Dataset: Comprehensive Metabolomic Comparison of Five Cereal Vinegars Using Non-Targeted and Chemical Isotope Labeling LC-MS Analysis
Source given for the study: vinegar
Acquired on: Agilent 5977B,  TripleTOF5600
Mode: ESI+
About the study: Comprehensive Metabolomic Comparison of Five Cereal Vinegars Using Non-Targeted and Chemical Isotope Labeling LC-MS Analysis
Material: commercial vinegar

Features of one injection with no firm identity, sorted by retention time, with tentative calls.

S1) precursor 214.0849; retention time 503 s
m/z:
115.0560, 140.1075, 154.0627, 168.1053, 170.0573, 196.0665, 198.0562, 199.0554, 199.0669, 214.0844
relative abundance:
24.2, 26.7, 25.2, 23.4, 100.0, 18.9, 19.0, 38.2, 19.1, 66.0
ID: Unassigned.

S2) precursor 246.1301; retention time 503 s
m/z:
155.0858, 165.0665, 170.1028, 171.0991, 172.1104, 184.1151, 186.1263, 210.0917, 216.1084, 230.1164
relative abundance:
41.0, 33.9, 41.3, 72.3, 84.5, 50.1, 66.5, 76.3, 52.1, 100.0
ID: Precursor loses C2H5NO2 to 171.0991. By mass alone: 170.1028 C6H12N5O+, 155.0858 C12H11+.

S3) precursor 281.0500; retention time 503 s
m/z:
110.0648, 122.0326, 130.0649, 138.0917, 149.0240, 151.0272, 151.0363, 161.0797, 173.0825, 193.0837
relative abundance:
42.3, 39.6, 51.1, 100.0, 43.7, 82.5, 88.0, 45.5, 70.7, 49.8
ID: Unassigned.

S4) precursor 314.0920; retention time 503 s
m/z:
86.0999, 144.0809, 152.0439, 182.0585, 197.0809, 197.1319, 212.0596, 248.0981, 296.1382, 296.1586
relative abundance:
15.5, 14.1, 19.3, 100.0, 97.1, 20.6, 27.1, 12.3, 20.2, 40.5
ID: Tentative composition C16H13FN3O3+.

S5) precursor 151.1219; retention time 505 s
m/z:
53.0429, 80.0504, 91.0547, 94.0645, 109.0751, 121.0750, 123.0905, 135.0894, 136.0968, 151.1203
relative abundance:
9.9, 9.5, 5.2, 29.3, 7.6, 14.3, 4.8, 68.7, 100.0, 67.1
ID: By mass alone: 136.0968 C5H14NO3+, 91.0547 C7H7+, 80.0504 C5H6N+.

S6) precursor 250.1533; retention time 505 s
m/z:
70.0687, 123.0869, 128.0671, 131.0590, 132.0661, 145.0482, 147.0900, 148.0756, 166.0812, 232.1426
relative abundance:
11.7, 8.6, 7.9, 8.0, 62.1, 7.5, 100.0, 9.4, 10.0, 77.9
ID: Precursor loses H2O to 232.1426.

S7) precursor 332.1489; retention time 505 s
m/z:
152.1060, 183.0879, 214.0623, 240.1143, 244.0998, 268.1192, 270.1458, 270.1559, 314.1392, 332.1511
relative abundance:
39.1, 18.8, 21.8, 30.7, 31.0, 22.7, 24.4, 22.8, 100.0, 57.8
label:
C9H14NO+, C9H13NO3+•, C13H10O3+•, C16H16O2+•, -, C13H18NO5+ (C5H4 lost), -, -, C18H20NO4+ (H2O lost), C18H22NO5+ (precursor)
ID: Tentative composition C18H22NO5+. Estimated probability 0.57.

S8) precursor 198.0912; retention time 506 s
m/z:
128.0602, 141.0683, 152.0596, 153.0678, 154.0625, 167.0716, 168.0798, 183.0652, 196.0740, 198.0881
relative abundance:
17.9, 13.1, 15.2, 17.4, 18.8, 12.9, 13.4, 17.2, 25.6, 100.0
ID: No confident match or formula.

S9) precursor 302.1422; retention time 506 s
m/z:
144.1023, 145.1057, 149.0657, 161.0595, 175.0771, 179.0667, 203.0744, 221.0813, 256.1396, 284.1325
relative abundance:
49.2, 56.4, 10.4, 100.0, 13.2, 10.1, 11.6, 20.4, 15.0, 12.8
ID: C13H21N2O6+; most likely C13H20N2O6 as [M+H]+. No structure assigned. What was isolated is the M+1 isotope of that ion. Estimated probability 0.79.

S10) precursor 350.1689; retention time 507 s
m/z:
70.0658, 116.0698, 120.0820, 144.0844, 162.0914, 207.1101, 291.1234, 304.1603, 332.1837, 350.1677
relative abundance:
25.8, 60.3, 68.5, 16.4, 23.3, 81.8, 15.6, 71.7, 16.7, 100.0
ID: By mass alone: 116.0698 C5H10NO2+, 70.0658 C4H8N+. Possible markers: 70.0658 (proline immonium).

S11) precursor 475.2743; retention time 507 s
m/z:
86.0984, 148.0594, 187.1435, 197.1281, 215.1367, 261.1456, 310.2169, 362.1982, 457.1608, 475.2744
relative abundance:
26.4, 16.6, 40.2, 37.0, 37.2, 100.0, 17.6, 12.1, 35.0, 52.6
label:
-, -, C9H19N2O2+, C10H17N2O2+, -, C11H21N2O5+, C19H26N4+•, C20H28NO5+, -, C21H39N4O8+ (precursor)
ID: Tentative composition C21H39N4O8+. Estimated probability 0.79.
Ranked candidates for C21H38N4O8 [M+H]+: CCC(C)C(N)C(=O)NC(CC(C)C)C(=O)NC(C(=O)NC(CCC(=O)O)C(=O)O)C(C)O (0.13); something else (0.87)

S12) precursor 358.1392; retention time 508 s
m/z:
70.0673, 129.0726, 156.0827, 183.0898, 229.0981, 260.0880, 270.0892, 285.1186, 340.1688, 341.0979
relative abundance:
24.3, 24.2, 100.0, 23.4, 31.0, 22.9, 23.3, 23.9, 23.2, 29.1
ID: Precursor loses C5H7NO3 to 229.0981.

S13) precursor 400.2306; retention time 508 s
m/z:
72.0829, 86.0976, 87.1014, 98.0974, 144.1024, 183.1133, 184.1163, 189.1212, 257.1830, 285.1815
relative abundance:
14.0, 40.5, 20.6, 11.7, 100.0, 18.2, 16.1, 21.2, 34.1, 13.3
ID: By mass alone: 144.1024 C7H14NO2+, 98.0974 C6H12N+, 86.0976 C5H12N+. Possible markers: 86.0976 (leucine or isoleucine immonium).

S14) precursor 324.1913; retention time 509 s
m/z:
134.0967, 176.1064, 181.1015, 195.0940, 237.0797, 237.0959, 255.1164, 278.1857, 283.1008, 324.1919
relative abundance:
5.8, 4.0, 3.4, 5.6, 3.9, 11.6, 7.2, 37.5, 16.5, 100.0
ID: Precursor loses CH2O2 to 278.1857. By mass alone: 134.0967 C9H12N+.

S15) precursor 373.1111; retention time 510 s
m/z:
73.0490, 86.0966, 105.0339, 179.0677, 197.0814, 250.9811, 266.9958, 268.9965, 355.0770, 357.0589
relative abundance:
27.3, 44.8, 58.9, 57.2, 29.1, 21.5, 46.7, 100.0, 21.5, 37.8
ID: Precursor loses C6H8O6 to 197.0814. By mass alone: 86.0966 C5H12N+. Possible markers: 86.0966 (leucine or isoleucine immonium).
